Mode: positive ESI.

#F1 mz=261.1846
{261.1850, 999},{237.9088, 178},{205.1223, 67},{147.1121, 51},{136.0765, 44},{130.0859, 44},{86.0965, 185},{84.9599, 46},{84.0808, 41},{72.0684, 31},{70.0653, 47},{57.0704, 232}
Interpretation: Precursor loses C4H8 to 205.1223. By mass alone: 86.0965 C5H12N+, 84.0808 C5H10N+, 70.0653 C4H8N+, 57.0704 C4H9+. Commonly read as 86.0965 (leucine or isoleucine immonium), 84.0808 (lysine or pipecolate immonium), 70.0653 (proline immonium), though other structures fit. Formula: undetermined. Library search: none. Observed at 71 s.

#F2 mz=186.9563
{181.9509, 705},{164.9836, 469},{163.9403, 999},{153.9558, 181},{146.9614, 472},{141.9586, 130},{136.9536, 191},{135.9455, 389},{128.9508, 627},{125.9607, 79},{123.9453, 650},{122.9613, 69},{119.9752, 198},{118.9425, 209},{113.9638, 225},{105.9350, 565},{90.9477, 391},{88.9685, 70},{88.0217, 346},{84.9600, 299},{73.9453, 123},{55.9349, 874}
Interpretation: Reads as inorganic or metal-containing ion. Observed at 77 s.

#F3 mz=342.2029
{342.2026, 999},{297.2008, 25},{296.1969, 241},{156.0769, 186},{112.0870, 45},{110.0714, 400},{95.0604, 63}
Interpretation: Likely formula C16H27N3O5 ([M+H]+, ion C16H28N3O5+). Class: Carboxylic acids and derivatives. Observed at 49 s.
Candidates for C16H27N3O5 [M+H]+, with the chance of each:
O=C(CC(O)CCCCCCCO)NC(Cc1cnc[nH]1)C(=O)O (in silico), p=16%
something else, p=84%
Peak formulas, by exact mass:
95.0604 C5H7N2+
110.0714 C5H8N3+
112.0870 C5H10N3+
156.0769 C6H10N3O2+
296.1969 C15H26N3O3+ (CH2O2 lost)
342.2026 precursor

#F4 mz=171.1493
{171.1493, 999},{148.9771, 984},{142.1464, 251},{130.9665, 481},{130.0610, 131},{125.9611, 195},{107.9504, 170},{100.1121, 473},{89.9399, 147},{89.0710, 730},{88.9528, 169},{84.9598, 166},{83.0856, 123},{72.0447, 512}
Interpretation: Likely formula C9H18N2O ([M+H]+, ion C9H19N2O+). Observed at 70 s.

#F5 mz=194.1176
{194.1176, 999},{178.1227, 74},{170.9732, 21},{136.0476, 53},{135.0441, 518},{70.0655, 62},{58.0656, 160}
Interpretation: Likely formula C11H16NO2 ([M]+, ion C11H16NO2+). Observed at 77 s.
Candidates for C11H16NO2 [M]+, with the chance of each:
(4-carboxyphenyl)methyl-trimethylazanium, C[N+](C)(C)Cc1ccc(C(=O)O)cc1, p=56%
(3-carboxyphenyl)methyl-trimethylazanium, C[N+](C)(C)Cc1cccc(C(=O)O)c1, p=6%
something else, p=38%
Peak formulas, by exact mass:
58.0656 C3H8N+
70.0655 C4H8N+
135.0441 C8H7O2+ (C3H9N lost)
194.1176 precursor

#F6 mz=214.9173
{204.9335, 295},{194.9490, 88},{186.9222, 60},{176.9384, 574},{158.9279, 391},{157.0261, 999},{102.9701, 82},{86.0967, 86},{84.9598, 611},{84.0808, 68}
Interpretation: Reads as inorganic or metal-containing ion. Observed at 56 s.

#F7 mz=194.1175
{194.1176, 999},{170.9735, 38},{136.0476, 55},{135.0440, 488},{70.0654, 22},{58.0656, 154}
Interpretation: Likely formula C11H16NO2 ([M]+, ion C11H16NO2+). Observed at 57 s.
Candidates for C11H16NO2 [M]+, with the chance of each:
(4-carboxyphenyl)methyl-trimethylazanium, C[N+](C)(C)Cc1ccc(C(=O)O)cc1, p=56%
(3-carboxyphenyl)methyl-trimethylazanium, C[N+](C)(C)Cc1cccc(C(=O)O)c1, p=6%
something else, p=38%
Peak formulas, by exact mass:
58.0656 C3H8N+
70.0654 C4H8N+
135.0440 C8H7O2+ (C3H9N lost)
194.1176 precursor

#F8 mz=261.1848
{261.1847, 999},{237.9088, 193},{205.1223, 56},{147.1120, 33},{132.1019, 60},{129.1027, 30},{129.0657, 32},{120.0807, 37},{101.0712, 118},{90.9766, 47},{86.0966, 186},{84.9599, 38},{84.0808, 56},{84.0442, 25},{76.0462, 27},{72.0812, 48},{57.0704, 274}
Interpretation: Precursor loses C4H8 to 205.1223. By mass alone: 86.0966 C5H12N+, 84.0808 C5H10N+, 72.0812 C4H10N+, 57.0704 C4H9+. Commonly read as 86.0966 (leucine or isoleucine immonium), 84.0808 (lysine or pipecolate immonium), though other structures fit. Formula: undetermined. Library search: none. Observed at 48 s.

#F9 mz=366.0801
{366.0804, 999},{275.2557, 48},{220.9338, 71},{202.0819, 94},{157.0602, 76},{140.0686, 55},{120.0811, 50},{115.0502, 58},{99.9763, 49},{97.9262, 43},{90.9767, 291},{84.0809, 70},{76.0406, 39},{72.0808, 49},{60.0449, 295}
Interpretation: By mass alone: 157.0602 C6H9N2O3+, 120.0811 C8H10N+, 84.0809 C5H10N+, 72.0808 C4H10N+, 60.0449 C2H6NO+. Commonly read as 120.0811 (phenylalanine immonium), 84.0809 (lysine or pipecolate immonium), though other structures fit. Formula: undetermined. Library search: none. Observed at 48 s.

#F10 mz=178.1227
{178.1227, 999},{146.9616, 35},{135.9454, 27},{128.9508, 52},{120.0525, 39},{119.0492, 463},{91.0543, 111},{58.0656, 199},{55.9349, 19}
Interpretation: Tentatively trimethyl(phenacyl)azanium, C[N+](C)(C)CC(=O)c1ccccc1 or a related isomer (C11H16NO, [M]+). Observed at 46 s.
Candidates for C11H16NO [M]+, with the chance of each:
trimethyl(phenacyl)azanium, C[N+](C)(C)CC(=O)c1ccccc1, p=22%
something else, p=78%
Peak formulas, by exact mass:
58.0656 C3H8N+
91.0543 C7H7+ (C4H9NO lost)
119.0492 C8H7O+ (C3H9N lost)
178.1227 precursor

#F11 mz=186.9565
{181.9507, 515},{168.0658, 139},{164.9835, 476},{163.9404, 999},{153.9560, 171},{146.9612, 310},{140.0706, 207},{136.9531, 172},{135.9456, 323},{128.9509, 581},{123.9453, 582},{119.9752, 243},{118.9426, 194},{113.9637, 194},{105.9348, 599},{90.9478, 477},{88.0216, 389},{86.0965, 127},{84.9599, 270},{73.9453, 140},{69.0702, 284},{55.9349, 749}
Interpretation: Reads as inorganic or metal-containing ion. Observed at 41 s.

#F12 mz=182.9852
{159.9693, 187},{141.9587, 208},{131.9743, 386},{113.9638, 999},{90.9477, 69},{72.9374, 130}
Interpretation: Reads as inorganic or metal-containing ion. Observed at 60 s.

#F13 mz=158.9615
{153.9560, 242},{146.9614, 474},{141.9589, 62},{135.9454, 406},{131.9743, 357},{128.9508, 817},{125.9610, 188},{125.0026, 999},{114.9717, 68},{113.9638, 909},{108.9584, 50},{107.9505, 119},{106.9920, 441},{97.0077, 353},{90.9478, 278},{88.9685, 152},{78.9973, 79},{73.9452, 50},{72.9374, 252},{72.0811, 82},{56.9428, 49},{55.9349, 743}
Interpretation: Reads as inorganic or metal-containing ion. Observed at 51 s.

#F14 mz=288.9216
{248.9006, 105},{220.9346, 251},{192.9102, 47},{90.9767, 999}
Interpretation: Reads as inorganic or metal-containing ion. Observed at 75 s.

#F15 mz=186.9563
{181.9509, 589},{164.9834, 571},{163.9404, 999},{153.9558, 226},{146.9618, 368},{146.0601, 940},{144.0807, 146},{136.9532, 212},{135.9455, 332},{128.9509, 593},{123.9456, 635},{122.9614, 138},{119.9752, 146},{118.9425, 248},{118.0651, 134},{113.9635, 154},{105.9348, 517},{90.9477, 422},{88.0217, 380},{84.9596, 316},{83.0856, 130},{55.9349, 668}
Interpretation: Reads as inorganic or metal-containing ion. Observed at 62 s.

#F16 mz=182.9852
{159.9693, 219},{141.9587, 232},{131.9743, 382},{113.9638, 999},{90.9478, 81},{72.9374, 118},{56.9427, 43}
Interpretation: Reads as inorganic or metal-containing ion. Observed at 50 s.

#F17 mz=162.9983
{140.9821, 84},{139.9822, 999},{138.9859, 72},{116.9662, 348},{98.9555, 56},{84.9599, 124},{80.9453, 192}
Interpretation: Reads as inorganic or metal-containing ion. Observed at 68 s.

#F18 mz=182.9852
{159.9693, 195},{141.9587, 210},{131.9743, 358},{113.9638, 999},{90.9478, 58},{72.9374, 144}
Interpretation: Reads as inorganic or metal-containing ion. Observed at 81 s.

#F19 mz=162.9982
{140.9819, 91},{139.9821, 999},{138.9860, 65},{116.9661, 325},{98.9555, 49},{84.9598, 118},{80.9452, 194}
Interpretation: Reads as inorganic or metal-containing ion. Observed at 58 s.

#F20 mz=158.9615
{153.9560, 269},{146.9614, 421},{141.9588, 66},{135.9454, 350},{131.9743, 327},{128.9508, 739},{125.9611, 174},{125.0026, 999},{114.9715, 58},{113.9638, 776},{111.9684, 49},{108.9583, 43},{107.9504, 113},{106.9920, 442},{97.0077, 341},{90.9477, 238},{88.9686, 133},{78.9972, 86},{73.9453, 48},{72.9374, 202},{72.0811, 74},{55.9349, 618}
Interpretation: Reads as inorganic or metal-containing ion. Observed at 74 s.

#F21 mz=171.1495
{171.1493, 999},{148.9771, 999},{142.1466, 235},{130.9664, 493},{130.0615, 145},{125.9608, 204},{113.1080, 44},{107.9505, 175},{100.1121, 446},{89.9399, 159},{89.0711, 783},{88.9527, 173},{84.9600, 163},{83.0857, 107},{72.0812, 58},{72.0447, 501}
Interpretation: Likely formula C9H18N2O ([M+H]+, ion C9H19N2O+). Observed at 60 s.

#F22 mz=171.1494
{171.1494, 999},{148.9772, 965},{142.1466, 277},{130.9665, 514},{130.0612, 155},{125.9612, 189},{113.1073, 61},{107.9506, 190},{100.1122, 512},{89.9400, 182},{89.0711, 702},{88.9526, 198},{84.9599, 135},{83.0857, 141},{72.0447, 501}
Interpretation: Likely formula C9H18N2O ([M+H]+, ion C9H19N2O+). Observed at 80 s.

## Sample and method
Organism: Mus musculus
MS platform: Q Exactive
Preparation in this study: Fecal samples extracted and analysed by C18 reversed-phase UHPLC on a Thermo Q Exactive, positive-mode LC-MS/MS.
Treatment: sleep disruption
Strain: C57BL/6N
Time: before sleep disruption
Latitude and longitude as deposited: 42.06 N, 87.67 W
Medium: high-fat diet
Method: C18 RP UHPLC, Q Exactive, positive mode
Material: feces
Title: ONR MouseStudy
Repository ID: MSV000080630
